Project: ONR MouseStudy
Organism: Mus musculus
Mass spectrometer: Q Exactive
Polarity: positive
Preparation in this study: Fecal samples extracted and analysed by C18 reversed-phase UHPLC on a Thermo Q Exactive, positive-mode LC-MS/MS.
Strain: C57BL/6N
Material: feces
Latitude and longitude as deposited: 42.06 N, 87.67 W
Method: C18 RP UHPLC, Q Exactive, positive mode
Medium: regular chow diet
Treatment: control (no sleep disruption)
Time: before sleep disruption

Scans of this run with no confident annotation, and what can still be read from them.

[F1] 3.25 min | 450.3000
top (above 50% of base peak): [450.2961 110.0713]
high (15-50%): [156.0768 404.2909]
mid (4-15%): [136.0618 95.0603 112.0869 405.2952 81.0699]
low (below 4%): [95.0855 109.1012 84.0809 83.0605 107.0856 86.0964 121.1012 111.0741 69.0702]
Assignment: Small ions: 109.1012 C8H13+, 107.0856 C8H11+, 95.0855 C7H11+, 95.0603 C5H7N2+, 86.0964 C5H12N+, 84.0809 C5H10N+, 83.0605 C4H7N2+, 81.0699 C6H9+.

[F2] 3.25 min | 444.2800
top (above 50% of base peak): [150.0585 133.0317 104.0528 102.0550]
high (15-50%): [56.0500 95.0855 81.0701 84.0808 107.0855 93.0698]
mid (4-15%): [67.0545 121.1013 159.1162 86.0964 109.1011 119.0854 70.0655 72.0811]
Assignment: Small ions: 159.1162 C12H15+, 119.0854 C9H11+, 109.1011 C8H13+, 107.0855 C8H11+, 102.0550 C4H8NO2+, 95.0855 C7H11+, 93.0698 C7H9+, 86.0964 C5H12N+, 84.0808 C5H10N+, 81.0701 C6H9+, 72.0811 C4H10N+, 70.0655 C4H8N+, 67.0545 C5H7+, 56.0500 C3H6N+. Formula candidates: C23H42NO5S+ (100% of fragment height).

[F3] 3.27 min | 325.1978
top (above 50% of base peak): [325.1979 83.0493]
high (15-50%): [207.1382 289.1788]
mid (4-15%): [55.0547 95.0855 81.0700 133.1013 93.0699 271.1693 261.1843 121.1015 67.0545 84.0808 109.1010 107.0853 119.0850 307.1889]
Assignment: Small ions: 133.1013 C10H13+, 119.0850 C9H11+, 109.1010 C8H13+, 107.0853 C8H11+, 95.0855 C7H11+, 93.0699 C7H9+, 84.0808 C5H10N+, 81.0700 C6H9+, 67.0545 C5H7+, 55.0547 C4H7+. Formula candidates: C16H30NaO5+ (91% of fragment height).

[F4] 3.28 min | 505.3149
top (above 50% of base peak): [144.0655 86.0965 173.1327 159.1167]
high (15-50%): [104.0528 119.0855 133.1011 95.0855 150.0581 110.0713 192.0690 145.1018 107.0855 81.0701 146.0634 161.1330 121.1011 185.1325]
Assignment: Small ions: 173.1327 C13H17+, 161.1330 C12H17+, 159.1167 C12H15+, 145.1018 C11H13+, 144.0655 C6H10NO3+, 133.1011 C10H13+, 119.0855 C9H11+, 107.0855 C8H11+, 95.0855 C7H11+, 86.0965 C5H12N+, 81.0701 C6H9+.

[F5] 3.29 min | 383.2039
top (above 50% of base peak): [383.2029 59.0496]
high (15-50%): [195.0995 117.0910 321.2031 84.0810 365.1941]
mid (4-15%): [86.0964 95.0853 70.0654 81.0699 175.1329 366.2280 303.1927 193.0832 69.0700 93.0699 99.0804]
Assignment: Precursor loses H2O to 365.1941. Small ions: 95.0853 C7H11+, 93.0699 C7H9+, 86.0964 C5H12N+, 84.0810 C5H10N+, 81.0699 C6H9+, 70.0654 C4H8N+, 69.0700 C5H9+, 59.0496 C3H7O+.

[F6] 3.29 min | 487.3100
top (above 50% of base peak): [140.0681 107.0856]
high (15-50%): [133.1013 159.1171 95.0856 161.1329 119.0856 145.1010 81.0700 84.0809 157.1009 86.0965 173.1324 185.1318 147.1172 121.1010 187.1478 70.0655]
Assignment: Small ions: 173.1324 C13H17+, 161.1329 C12H17+, 159.1171 C12H15+, 157.1009 C12H13+, 147.1172 C11H15+, 145.1010 C11H13+, 133.1013 C10H13+, 119.0856 C9H11+, 107.0856 C8H11+, 95.0856 C7H11+, 86.0965 C5H12N+, 84.0809 C5H10N+, 81.0700 C6H9+, 70.0655 C4H8N+.

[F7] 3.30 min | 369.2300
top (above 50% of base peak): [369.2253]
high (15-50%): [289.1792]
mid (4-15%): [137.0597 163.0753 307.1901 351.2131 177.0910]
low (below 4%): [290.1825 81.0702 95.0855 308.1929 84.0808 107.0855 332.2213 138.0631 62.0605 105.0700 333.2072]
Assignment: Small ions: 107.0855 C8H11+, 105.0700 C8H9+, 95.0855 C7H11+, 84.0808 C5H10N+, 81.0702 C6H9+, 62.0605 C2H8NO+.

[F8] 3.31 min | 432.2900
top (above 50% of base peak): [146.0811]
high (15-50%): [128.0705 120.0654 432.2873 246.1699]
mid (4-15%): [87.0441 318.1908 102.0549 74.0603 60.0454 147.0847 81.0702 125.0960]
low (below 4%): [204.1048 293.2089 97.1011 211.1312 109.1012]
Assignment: Small ions: 146.0811 C6H12NO3+, 120.0654 C4H10NO3+, 102.0549 C4H8NO2+, 87.0441 C4H7O2+, 74.0603 C3H8NO+, 60.0454 C2H6NO+.

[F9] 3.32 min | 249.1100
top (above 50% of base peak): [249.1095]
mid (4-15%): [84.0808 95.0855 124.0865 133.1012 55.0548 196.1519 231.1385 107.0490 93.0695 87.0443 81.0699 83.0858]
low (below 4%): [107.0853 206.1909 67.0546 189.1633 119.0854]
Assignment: Small ions: 133.1012 C10H13+, 119.0854 C9H11+, 107.0853 C8H11+, 95.0855 C7H11+, 93.0695 C7H9+, 87.0443 C4H7O2+, 84.0808 C5H10N+, 83.0858 C6H11+, 81.0699 C6H9+, 67.0546 C5H7+, 55.0548 C4H7+.

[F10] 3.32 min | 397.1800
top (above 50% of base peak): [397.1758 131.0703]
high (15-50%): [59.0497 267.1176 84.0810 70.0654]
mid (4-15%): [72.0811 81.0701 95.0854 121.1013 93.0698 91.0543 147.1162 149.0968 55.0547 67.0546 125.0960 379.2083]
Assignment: C19H29N2O5S+; most likely C19H28N2O5S as [M+H]+. No structure assigned. A better scan would help confirm this.
Fragment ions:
- 397.1758 C19H29N2O5S+ (precursor)
- 267.1176 C13H19N2O2S+
- 149.0968 C10H13O+
- 147.1162 C11H15+
- 131.0703 C6H11O3+
- 125.0960 C8H13O+
- 95.0854 C7H11+
- 93.0698 C7H9+
- 91.0543 C7H7+
- 84.0810 C5H10N+
- 81.0701 C6H9+
- 72.0811 C4H10N+
- 70.0654 C4H8N+
- 67.0546 C5H7+
- 59.0497 C3H7O+
- 55.0547 C4H7+
Structure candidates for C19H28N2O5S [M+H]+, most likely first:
- CC(C)(CO)C(O)C(=O)NCCC(=O)NCCSC(=O)Cc1ccccc1 (in silico), p=0.17
- not listed, p=0.83

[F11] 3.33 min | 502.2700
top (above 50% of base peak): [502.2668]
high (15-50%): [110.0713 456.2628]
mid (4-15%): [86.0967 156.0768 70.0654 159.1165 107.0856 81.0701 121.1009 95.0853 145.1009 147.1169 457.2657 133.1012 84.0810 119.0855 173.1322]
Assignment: Precursor loses CH2O2 to 456.2628. Small ions: 173.1322 C13H17+, 159.1165 C12H15+, 147.1169 C11H15+, 145.1009 C11H13+, 133.1012 C10H13+, 119.0855 C9H11+, 107.0856 C8H11+, 95.0853 C7H11+, 86.0967 C5H12N+, 84.0810 C5H10N+, 81.0701 C6H9+, 70.0654 C4H8N+. Formula candidates: C30H36N3O4+ (96% of fragment height).

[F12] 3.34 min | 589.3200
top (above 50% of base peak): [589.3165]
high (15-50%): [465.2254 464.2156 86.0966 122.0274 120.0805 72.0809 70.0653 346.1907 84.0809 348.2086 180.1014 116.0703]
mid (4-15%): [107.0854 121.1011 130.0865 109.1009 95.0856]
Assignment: Small ions: 120.0805 C8H10N+, 116.0703 C5H10NO2+, 109.1009 C8H13+, 107.0854 C8H11+, 95.0856 C7H11+, 86.0966 C5H12N+, 84.0809 C5H10N+, 72.0809 C4H10N+, 70.0653 C4H8N+.

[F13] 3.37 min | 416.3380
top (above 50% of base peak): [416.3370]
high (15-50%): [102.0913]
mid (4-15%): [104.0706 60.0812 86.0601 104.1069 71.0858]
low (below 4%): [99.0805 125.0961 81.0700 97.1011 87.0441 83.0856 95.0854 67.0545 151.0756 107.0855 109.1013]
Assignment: Tentative composition C23H46NO5+. A better scan would help confirm this.
Fragment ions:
- 416.3370 C23H46NO5+ (precursor)
- 151.0756 C9H11O2+
- 125.0961 C8H13O+
- 109.1013 C8H13+
- 107.0855 C8H11+
- 104.1069 C5H14NO+
- 104.0706 C4H10NO2+
- 102.0913 C5H12NO+
- 99.0805 C6H11O+
- 97.1011 C7H13+
- 95.0854 C7H11+
- 87.0441 C4H7O2+
- 86.0601 C4H8NO+
- 83.0856 C6H11+
- 81.0700 C6H9+
- 71.0858 C5H11+
- 67.0545 C5H7+
- 60.0812 C3H10N+

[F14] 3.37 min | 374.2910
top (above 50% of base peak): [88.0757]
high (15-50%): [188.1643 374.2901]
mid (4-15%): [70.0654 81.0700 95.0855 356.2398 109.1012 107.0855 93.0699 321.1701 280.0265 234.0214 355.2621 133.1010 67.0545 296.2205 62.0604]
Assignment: Tentative composition C20H40NO5+. A better scan would help confirm this.
Fragment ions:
- 374.2901 C20H40NO5+ (precursor)
- 296.2205 C17H30NO3+ (C3H10O2 lost)
- 188.1643 C10H22NO2+
- 133.1010 C10H13+
- 109.1012 C8H13+
- 107.0855 C8H11+
- 95.0855 C7H11+
- 93.0699 C7H9+
- 88.0757 C4H10NO+
- 81.0700 C6H9+
- 70.0654 C4H8N+
- 67.0545 C5H7+
- 62.0604 C2H8NO+

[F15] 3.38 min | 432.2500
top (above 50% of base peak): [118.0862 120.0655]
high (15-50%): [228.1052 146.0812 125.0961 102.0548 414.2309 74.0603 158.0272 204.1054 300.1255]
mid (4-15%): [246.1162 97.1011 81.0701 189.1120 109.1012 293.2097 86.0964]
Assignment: Small ions: 146.0812 C6H12NO3+, 120.0655 C4H10NO3+, 118.0862 C5H12NO2+, 109.1012 C8H13+, 102.0548 C4H8NO2+, 97.1011 C7H13+, 86.0964 C5H12N+, 81.0701 C6H9+, 74.0603 C3H8NO+. Formula candidates: C21H39NO6P+ (91% of fragment height).
